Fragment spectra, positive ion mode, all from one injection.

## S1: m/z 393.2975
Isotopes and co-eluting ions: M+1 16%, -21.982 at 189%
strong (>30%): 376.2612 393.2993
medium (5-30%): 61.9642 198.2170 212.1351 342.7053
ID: Best ion formula, uncertain: C22H42NaO4+. It comes off at 12.0 min. Energy setting: 35.

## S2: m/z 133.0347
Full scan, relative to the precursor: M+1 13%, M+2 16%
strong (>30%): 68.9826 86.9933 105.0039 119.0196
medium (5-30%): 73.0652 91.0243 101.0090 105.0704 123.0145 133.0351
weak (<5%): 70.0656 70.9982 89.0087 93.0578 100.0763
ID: Likely magnesium adduct ion: MgC3H9O4+. It comes off at 12.0 min. Energy setting: 35.

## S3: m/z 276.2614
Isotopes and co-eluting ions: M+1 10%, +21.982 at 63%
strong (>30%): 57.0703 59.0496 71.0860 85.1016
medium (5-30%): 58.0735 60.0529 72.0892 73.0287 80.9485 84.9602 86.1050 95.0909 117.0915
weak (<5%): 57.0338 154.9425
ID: Ion C16H35O3+, likely [M+H]+ of C16H34O3; structure open. The selected precursor is its M+1 isotope peak. It comes off at 12.0 min. Energy setting: 35.

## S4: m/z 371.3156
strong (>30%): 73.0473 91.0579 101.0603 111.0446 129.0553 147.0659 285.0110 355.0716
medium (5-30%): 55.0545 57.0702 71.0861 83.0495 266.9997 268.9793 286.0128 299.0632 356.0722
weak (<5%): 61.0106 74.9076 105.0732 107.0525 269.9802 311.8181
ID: The ion is C22H43O4+. Some main peaks are unassigned, so the spectrum may be mixed. The spectrum may be mixed. It comes off at 12.0 min. Energy setting: 35.

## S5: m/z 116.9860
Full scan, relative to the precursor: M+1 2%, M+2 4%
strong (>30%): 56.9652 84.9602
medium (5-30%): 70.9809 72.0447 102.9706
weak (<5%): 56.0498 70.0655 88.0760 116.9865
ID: Reads as inorganic or metal-containing ion. It comes off at 12.0 min. Energy setting: 35.

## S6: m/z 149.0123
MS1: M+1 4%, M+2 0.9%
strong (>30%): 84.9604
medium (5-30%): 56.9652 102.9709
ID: Likely calcium adduct ion: CaC3H9O4+. It comes off at 12.1 min. Energy setting: 35.

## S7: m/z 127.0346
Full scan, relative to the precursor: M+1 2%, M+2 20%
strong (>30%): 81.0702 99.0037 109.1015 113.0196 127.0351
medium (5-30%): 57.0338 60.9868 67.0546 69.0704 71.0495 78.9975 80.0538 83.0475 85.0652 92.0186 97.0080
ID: Losses from the precursor: C2H4 to 99.0037. Low-mass fragments fit 67.0546 C5H7+. It comes off at 12.1 min. Energy setting: 35.

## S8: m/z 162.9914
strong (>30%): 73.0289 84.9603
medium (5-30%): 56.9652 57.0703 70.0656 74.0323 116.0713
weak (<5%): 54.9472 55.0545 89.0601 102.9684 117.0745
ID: Not annotated. The spectrum may be mixed. It comes off at 12.1 min. Energy setting: 35.

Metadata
Sample origin: Vibrio cholerae
Mass spectrometer: Thermo Fusion Orbitrap
Material: bacterial cells
Genotype: wild type
Method: rp pos
Strain: N16961 background
This injection: sample source: Bacterial origin
Dataset: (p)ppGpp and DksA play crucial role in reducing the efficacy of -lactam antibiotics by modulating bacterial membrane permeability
